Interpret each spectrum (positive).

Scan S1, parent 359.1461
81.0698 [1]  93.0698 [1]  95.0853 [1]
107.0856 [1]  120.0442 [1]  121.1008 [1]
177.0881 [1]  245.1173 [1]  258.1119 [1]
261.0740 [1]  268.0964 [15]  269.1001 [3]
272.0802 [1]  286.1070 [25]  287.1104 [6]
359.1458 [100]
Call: The ion is C18H24NaO6+. Another ion of the same compound would help confirm this. RT 5.0 min.

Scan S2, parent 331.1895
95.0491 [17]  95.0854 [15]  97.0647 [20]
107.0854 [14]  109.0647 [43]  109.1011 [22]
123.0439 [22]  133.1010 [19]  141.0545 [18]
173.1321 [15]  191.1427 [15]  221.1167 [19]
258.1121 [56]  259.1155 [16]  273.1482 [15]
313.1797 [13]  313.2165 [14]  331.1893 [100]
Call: The ion is C20H27O4+. Estimated probability 1.00. RT 5.0 min.
Assigned peaks: 95.0491 C6H7O+ | 95.0854 C7H11+ | 97.0647 C6H9O+ | 107.0854 C8H11+ | 109.0647 C7H9O+ | 109.1011 C8H13+ | 123.0439 C7H7O2+ | 133.1010 C10H13+ | 141.0545 C7H9O3+ | 173.1321 C13H17+ | 191.1427 C13H19O+ | 221.1167 C13H17O3+ | 273.1482 C17H21O3+ (C3H6O lost) | 313.1797 C20H25O3+ (H2O lost) | 331.1893 C20H27O4+ (precursor)

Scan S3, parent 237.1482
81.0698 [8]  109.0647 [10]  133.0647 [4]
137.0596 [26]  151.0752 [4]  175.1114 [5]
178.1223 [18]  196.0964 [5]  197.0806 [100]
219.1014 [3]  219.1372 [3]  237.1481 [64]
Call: The ion is C14H21O3+. Much of the strong signal is not assigned to this ion. RT 5.0 min.

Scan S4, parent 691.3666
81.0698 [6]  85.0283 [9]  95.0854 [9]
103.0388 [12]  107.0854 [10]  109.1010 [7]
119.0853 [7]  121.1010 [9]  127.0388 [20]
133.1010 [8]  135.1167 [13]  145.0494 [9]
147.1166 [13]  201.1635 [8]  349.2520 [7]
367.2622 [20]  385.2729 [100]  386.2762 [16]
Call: Formula candidates: C37H55O12+ 0.46. Losses from the precursor: C12H20O10 to 367.2622. Low-mass fragments fit 147.1166 C11H15+, 145.0494 C6H9O4+, 135.1167 C10H15+, 133.1010 C10H13+, 127.0388 C6H7O3+, 119.0853 C9H11+, 109.1010 C8H13+, 107.0854 C8H11+, 103.0388 C4H7O3+, 95.0854 C7H11+, 85.0283 C4H5O2+, 81.0698 C6H9+. RT 5.1 min.

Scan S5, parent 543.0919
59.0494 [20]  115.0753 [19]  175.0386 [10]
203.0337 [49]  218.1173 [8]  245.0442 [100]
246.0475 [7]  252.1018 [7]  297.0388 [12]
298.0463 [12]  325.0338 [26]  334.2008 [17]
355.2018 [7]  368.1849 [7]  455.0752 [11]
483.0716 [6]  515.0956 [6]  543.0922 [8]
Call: C29H19O11+; most likely C29H18O11 as [M+H]+. No structure assigned. Estimated probability 0.86. RT 5.1 min.
Assigned peaks: 175.0386 C10H7O3+ | 203.0337 C11H7O4+ | 245.0442 C13H9O5+ | 297.0388 C16H9O6+ | 298.0463 C16H10O6+• | 325.0338 C17H9O7+ | 455.0752 C26H15O8+ (C3H4O3 lost) | 483.0716 C27H15O9+ (C2H4O2 lost) | 515.0956 C28H19O10+ (CO lost) | 543.0922 C29H19O11+ (precursor)

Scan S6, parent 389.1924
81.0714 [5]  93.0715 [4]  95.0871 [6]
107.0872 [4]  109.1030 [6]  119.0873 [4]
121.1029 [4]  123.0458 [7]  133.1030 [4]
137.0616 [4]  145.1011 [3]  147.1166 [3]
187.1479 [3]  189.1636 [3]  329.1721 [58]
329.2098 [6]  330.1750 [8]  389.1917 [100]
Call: C20H30NaO6+; most likely C20H30O6 as [M+Na]+. No structure assigned. A better scan would help confirm this. Estimated probability 0.92. RT 5.1 min.
Assigned peaks: 145.1011 C11H13+ | 147.1166 C11H15+ | 187.1479 C14H19+ | 189.1636 C14H21+ | 329.1721 C18H26NaO4+ (C2H4O2 lost) | 389.1917 C20H30NaO6+ (precursor)

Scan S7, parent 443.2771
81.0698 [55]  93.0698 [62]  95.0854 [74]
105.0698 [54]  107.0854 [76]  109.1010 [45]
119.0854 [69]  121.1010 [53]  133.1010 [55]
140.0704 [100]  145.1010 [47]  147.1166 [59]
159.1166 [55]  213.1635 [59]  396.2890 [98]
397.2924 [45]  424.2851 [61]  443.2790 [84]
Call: Ion formula probably C27H39O5+. A better scan would help confirm this. Estimated probability 0.77. RT 5.1 min.
Assigned peaks: 81.0698 C6H9+ | 93.0698 C7H9+ | 95.0854 C7H11+ | 105.0698 C8H9+ | 107.0854 C8H11+ | 109.1010 C8H13+ | 119.0854 C9H11+ | 133.1010 C10H13+ | 145.1010 C11H13+ | 147.1166 C11H15+ | 159.1166 C12H15+ | 213.1635 C16H21+ | 443.2790 C27H39O5+ (precursor)

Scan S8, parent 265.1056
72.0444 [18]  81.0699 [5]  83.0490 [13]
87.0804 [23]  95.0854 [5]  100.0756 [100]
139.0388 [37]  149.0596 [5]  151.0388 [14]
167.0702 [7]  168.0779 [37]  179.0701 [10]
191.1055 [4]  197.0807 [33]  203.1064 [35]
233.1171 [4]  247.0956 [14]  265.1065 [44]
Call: Losses from the precursor: H2O to 247.0956. Low-mass fragments fit 167.0702 C9H11O3+, 139.0388 C7H7O3+, 100.0756 C5H10NO+, 95.0854 C7H11+, 87.0804 C5H11O+, 83.0490 C5H7O+, 81.0699 C6H9+, 72.0444 C3H6NO+. RT 5.1 min.

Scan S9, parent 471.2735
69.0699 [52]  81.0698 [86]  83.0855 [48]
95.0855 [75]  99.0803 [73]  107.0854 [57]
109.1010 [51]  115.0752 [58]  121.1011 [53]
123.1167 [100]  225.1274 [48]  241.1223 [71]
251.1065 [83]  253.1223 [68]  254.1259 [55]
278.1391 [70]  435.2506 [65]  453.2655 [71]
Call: C28H39O6+; most likely C28H38O6 as [M+H]+. No structure assigned. Estimated probability 0.84. RT 5.1 min.
Ranked candidates for C28H38O6 [M+H]+: Asperfloketal B, Cc1c2c(cc3c1C(O)C1OC(=O)CC4C(C)C5OC3(OC5C(C)C(C)C)C41C)CC(O)CC2, p=0.21 | CC1C(O)C2(OC1(C)C)OC13CCC(C2C)C1(C)C(O)C=C1C3=CC(O)C2=CC(=O)CCC12C, p=0.12 | Asperfloketal A, Cc1c2c(cc3c1C(O)C1OC(=O)CC4C(C)C5OC3(OC5C(C)C(C)C)C41C)CCC(O)C2, p=0.11 | CC(C)C(C)C(O)C1OC2CC3(O)C4=C(C(=O)C(O)C3(C)C2C1C)C1(C)C=CC(=O)C=C1CC4 (in silico), p=0.04 | none of these, p=0.52
Assigned peaks: 69.0699 C5H9+ | 81.0698 C6H9+ | 83.0855 C6H11+ | 95.0855 C7H11+ | 99.0803 C6H11O+ | 107.0854 C8H11+ | 109.1010 C8H13+ | 115.0752 C6H11O2+ | 123.1167 C9H15+ | 225.1274 C16H17O+ | 241.1223 C16H17O2+ | 251.1065 C17H15O2+ | 253.1223 C17H17O2+

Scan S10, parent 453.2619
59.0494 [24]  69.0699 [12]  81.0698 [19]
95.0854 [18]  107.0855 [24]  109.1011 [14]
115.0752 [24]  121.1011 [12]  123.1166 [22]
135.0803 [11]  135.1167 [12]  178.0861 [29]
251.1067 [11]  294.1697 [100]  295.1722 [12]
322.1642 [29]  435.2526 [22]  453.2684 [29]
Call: Ion formula probably C28H37O5+. A better scan would help confirm this. Estimated probability 0.83. RT 5.1 min.
Ranked candidates: CC1C(O)C2(OC1(C)C)OC13CCC(C2C)C1(C)C=CC1C3=CC(=O)C2=CC(=O)CCC21C as [M+H]+, p=0.06 | CC1C(O)C2(OC1(C)C)OC13CCC(C2C)C1(C)C(O)C=C1C3=CC(O)C2=CC(=O)CCC12C as [M+H-H2O]+, p=0.04 | none of these, p=0.90
Assigned peaks: 59.0494 C3H7O+ | 69.0699 C5H9+ | 81.0698 C6H9+ | 95.0854 C7H11+ | 107.0855 C8H11+ | 109.1011 C8H13+ | 115.0752 C6H11O2+ | 123.1166 C9H15+ | 135.0803 C9H11O+ | 135.1167 C10H15+ | 251.1067 C17H15O2+ | 435.2526 C28H35O4+ (H2O lost) | 453.2684 C28H37O5+ (precursor)

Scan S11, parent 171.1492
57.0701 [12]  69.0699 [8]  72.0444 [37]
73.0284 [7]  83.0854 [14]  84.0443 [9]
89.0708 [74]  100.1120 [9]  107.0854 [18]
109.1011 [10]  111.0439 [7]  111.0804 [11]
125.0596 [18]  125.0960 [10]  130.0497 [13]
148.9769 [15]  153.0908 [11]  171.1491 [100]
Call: C9H19N2O+; most likely C9H18N2O as [M+H]+. No structure assigned. Estimated probability 0.87. RT 5.1 min.
Assigned peaks: 57.0701 C4H9+ | 69.0699 C5H9+ | 72.0444 C3H6NO+ (C6H13N lost) | 83.0854 C6H11+ (C3H8N2O lost) | 84.0443 C4H6NO+ (C5H13N lost) | 89.0708 C3H9N2O+ (C6H10 lost) | 100.1120 C6H14N+ (C3H5NO lost) | 107.0854 C8H11+ (CH8N2O lost) | 109.1011 C8H13+ (CH6N2O lost) | 111.0804 C7H11O+ (C2H8N2 lost) | 125.0960 C8H13O+ (CH6N2 lost) | 171.1491 C9H19N2O+ (precursor)

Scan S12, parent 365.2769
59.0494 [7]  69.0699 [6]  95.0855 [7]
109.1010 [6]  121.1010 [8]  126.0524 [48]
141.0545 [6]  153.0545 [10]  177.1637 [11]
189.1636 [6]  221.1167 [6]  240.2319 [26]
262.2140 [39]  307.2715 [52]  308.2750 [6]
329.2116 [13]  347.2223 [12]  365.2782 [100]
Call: Likely Lauramidopropyl betaine, CCCCCCCCCCCC(=O)NCCC[N+](C)(C)CC(=O)[O-] or a close isomer (C19H38N2O3, [M+Na]+). Estimated probability 0.80. RT 5.1 min.
Ranked candidates for C19H38N2O3 [M+Na]+: Lauramidopropyl betaine, CCCCCCCCCCCC(=O)NCCC[N+](C)(C)CC(=O)[O-], p=0.80 | none of these, p=0.20
Assigned peaks: 59.0494 C3H7O+ | 69.0699 C5H9+ | 95.0855 C7H11+ | 109.1010 C8H13+ | 126.0524 C4H9NNaO2+ | 141.0545 C7H9O3+ | 153.0545 C8H9O3+ | 177.1637 C13H21+ | 189.1636 C14H21+ | 240.2319 C15H30NO+ | 262.2140 C15H29NNaO+ | 307.2715 C17H36N2NaO+ (C2H2O2 lost) | 365.2782 C19H38N2NaO3+ (precursor)

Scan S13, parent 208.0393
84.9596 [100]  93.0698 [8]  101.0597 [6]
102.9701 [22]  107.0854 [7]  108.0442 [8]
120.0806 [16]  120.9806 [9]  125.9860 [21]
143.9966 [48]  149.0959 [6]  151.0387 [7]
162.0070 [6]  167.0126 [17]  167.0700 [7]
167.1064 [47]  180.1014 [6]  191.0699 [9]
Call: No confident match or formula. RT 5.1 min.

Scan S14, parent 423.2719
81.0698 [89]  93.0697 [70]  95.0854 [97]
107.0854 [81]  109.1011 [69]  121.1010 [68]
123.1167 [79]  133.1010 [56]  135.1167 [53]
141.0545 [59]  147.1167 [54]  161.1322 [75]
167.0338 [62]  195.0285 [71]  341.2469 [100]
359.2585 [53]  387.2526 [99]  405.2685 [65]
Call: Ion formula probably C24H39O6+. Another ion of the same compound would help confirm this. Estimated probability 0.69. RT 5.1 min.
Assigned peaks: 81.0698 C6H9+ | 93.0697 C7H9+ | 95.0854 C7H11+ | 107.0854 C8H11+ | 109.1011 C8H13+ | 123.1167 C9H15+ | 133.1010 C10H13+ | 135.1167 C10H15+ | 141.0545 C7H9O3+ | 147.1167 C11H15+ | 161.1322 C12H17+ | 167.0338 C8H7O4+ | 195.0285 C9H7O5+ | 341.2469 C23H33O2+ (CH6O4 lost) | 359.2585 C23H35O3+ (CH2O2 + H2O lost) | 387.2526 C24H35O4+ (2 H2O lost)

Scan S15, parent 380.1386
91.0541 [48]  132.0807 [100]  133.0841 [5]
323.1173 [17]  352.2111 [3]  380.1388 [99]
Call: Likely Benzomalvin B, CN1C(=O)c2ccccc2-n2c(nc3ccccc3c2=O)C1=Cc1ccccc1 (C24H17N3O2, [M+H]+). Estimated probability 0.72. RT 5.2 min.
Ranked candidates for C24H17N3O2 [M+H]+: Benzomalvin B, CN1C(=O)c2ccccc2-n2c(nc3ccccc3c2=O)C1=Cc1ccccc1, p=0.72 | none of these, p=0.28
Assigned peaks: 91.0541 C7H7+ benzyl/tropylium | 132.0807 C9H10N+ | 323.1173 C22H15N2O+ (C2H3NO lost) | 380.1388 C24H18N3O2+ (precursor)

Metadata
Organism or sample type: Alternaria
Instrument: Q Exactive
Study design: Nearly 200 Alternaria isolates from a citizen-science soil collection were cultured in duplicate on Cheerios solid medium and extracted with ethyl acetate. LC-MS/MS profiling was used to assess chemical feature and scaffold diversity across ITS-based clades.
Time: 3 weeks
Method: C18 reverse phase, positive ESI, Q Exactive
Extract: ethyl acetate
Material: fungal culture extract
Project: Chemical and Genetic Fungal Diversity
Accession: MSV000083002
